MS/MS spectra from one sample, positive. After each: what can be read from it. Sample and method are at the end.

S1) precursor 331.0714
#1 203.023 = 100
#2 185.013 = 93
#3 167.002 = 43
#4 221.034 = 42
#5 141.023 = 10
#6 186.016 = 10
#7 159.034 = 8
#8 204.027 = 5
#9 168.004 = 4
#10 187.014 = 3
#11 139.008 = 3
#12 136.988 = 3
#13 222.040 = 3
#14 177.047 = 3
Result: Likely metal adduct ion. Eluted at 0.7 min.

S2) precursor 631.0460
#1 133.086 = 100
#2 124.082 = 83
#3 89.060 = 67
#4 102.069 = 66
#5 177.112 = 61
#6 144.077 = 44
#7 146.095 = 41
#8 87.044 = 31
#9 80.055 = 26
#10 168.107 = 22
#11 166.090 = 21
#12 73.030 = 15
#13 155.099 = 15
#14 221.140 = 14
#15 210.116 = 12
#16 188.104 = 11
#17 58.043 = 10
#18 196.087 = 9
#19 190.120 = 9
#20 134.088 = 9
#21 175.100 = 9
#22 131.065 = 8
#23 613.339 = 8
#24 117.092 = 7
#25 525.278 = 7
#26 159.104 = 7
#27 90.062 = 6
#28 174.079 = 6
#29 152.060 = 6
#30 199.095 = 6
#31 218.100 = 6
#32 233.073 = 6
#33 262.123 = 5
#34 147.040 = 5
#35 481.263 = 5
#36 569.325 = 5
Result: Fragments with one fitting formula: 117.092 C6H13O2+, 89.060 C4H9O2+, 87.044 C4H7O2+. Often a marker: 89.060 (polyethylene glycol unit); isomers are possible. Formula: undetermined. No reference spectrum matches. Eluted at 5.1 min.

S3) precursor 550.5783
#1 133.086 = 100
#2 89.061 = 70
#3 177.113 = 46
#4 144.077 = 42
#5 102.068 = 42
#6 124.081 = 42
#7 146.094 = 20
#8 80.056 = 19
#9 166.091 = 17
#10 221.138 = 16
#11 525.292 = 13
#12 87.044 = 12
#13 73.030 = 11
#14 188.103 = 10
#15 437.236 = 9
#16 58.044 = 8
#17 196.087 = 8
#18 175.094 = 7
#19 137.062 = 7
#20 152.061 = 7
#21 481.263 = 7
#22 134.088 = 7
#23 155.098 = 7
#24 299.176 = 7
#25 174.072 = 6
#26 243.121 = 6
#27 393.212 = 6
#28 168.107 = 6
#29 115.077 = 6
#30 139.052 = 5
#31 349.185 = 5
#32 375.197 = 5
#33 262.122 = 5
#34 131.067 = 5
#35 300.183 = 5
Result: Fragments with one fitting formula: 89.061 C4H9O2+, 87.044 C4H7O2+. Often a marker: 89.061 (polyethylene glycol unit); isomers are possible. Formula: undetermined. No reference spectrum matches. Eluted at 4.5 min.

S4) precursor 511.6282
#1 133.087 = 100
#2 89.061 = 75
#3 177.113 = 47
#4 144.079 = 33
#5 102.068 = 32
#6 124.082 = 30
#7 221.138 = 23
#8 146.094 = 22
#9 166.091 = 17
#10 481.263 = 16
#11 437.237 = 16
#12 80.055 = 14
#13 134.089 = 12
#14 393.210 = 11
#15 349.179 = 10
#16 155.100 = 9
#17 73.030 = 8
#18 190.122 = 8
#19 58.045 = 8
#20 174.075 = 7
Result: Fragments with one fitting formula: 89.061 C4H9O2+. Often a marker: 89.061 (polyethylene glycol unit); isomers are possible. Formula: undetermined. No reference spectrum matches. Eluted at 4.2 min.

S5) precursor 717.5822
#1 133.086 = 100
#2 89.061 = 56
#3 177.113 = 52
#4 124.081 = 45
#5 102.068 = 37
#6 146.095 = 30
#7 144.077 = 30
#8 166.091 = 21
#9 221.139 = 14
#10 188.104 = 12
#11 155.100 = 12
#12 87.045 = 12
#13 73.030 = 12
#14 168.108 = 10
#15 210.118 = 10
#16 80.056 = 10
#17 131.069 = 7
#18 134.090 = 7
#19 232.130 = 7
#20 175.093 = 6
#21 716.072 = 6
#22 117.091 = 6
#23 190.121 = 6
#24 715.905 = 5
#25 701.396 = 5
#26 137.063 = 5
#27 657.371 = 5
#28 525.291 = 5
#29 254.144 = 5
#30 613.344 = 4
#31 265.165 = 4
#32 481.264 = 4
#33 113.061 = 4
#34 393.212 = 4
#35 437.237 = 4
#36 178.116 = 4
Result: Fragments with one fitting formula: 117.091 C6H13O2+, 89.061 C4H9O2+, 87.045 C4H7O2+. Often a marker: 89.061 (polyethylene glycol unit); isomers are possible. Formula: undetermined. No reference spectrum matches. Eluted at 4.9 min.

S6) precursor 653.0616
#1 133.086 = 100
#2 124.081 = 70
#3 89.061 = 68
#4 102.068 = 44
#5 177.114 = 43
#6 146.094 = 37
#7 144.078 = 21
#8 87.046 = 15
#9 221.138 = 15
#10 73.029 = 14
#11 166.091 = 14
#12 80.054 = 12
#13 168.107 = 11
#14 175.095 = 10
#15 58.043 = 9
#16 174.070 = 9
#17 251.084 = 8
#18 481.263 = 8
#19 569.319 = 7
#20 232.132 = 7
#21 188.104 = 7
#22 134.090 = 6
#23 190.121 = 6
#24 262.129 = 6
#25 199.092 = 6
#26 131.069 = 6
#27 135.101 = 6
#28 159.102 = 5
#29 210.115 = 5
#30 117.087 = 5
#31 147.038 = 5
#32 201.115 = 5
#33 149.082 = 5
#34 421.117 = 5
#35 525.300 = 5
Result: Fragments with one fitting formula: 89.061 C4H9O2+, 73.029 C3H5O2+. Often a marker: 89.061 (polyethylene glycol unit); isomers are possible. Formula: undetermined. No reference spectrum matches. Eluted at 5.1 min.

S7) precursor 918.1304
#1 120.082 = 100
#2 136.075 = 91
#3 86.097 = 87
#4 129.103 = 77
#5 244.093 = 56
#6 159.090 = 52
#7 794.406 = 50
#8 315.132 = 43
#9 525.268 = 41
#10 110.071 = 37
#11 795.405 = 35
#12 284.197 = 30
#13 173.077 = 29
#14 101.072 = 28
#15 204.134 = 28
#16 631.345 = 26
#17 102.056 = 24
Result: Fragments with one fitting formula: 129.103 C6H13N2O+, 120.082 C8H10N+, 110.071 C5H8N3+, 86.097 C5H12N+. Often a marker: 120.082 (phenylalanine immonium), 110.071 (histidine immonium), 86.097 (leucine or isoleucine immonium); isomers are possible. Formula: undetermined. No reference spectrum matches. Eluted at 5.3 min.

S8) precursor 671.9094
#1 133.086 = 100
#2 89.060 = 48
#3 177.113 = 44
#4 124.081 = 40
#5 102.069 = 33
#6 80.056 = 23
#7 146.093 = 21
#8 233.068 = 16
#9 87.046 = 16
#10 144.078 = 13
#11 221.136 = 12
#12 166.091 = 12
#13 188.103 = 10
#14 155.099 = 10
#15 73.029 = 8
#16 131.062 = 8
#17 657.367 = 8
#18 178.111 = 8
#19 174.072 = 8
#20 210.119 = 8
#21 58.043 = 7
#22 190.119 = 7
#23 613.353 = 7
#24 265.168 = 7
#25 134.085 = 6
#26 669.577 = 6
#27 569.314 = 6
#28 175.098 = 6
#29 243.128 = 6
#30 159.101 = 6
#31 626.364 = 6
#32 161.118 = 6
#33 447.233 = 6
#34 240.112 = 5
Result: Fragments with one fitting formula: 89.060 C4H9O2+, 73.029 C3H5O2+. Often a marker: 89.060 (polyethylene glycol unit); isomers are possible. Formula: undetermined. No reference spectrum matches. Eluted at 5.1 min.

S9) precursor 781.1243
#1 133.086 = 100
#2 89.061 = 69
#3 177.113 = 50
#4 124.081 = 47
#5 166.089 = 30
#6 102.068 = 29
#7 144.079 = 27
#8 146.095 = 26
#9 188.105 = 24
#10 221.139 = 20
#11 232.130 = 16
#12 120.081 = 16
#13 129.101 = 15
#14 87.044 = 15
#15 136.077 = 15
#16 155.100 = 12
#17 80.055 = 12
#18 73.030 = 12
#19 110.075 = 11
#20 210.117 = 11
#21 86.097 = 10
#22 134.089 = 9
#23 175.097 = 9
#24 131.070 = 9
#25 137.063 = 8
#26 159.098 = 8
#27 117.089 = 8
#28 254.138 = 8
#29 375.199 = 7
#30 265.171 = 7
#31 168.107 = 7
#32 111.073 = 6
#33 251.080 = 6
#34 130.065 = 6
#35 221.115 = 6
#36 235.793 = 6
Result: Fragments with one fitting formula: 136.077 C8H10NO+, 130.065 C9H8N+, 120.081 C8H10N+, 87.044 C4H7O2+, 86.097 C5H12N+. Often a marker: 120.081 (phenylalanine immonium); isomers are possible. Formula: undetermined. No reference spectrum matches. Eluted at 5.0 min.

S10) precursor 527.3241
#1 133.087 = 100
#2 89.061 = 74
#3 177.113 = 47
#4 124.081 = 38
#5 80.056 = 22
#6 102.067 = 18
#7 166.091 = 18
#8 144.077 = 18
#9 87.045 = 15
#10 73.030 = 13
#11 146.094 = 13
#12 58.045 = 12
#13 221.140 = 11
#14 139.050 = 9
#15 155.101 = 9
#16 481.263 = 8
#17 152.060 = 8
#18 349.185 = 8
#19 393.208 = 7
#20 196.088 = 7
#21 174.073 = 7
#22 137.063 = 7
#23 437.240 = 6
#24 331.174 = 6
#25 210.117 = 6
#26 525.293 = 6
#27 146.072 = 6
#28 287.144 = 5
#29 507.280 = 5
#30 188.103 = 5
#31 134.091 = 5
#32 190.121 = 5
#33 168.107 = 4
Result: Fragments with one fitting formula: 139.050 C6H7N2O2+, 89.061 C4H9O2+. Often a marker: 89.061 (polyethylene glycol unit); isomers are possible. Formula: undetermined. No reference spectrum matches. Eluted at 4.5 min.

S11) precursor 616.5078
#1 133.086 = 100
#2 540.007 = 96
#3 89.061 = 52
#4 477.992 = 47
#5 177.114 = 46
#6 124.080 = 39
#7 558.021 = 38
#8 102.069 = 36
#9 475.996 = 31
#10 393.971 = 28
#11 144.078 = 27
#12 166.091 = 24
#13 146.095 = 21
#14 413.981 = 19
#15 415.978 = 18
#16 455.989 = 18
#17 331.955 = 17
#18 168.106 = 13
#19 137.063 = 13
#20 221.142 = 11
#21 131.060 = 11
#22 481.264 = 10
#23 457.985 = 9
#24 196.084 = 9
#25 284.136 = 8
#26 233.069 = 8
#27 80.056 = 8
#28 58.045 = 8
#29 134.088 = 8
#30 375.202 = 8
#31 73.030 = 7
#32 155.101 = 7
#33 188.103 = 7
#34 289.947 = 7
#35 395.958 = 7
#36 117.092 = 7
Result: Fragments with one fitting formula: 117.092 C6H13O2+, 89.061 C4H9O2+. Often a marker: 89.061 (polyethylene glycol unit); isomers are possible. Formula: undetermined. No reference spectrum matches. Eluted at 5.0 min.

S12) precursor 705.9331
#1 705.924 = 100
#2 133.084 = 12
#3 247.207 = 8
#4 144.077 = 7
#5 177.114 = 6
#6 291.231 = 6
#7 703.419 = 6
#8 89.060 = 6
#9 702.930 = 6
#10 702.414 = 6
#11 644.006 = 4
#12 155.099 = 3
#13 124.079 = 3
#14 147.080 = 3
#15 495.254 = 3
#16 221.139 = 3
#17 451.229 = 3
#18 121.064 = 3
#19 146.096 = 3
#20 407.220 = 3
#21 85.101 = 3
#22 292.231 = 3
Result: Fragments with one fitting formula: 89.060 C4H9O2+. Often a marker: 89.060 (polyethylene glycol unit); isomers are possible. Formula: undetermined. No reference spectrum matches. Eluted at 6.5 min.

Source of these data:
Sample origin: Homo sapiens
Instrument: impact
Run details: material: intestinal biopsy; clinical group: inflammatory bowel disease
Keywords: IBD, Biopsy, GNPS, metabolomics
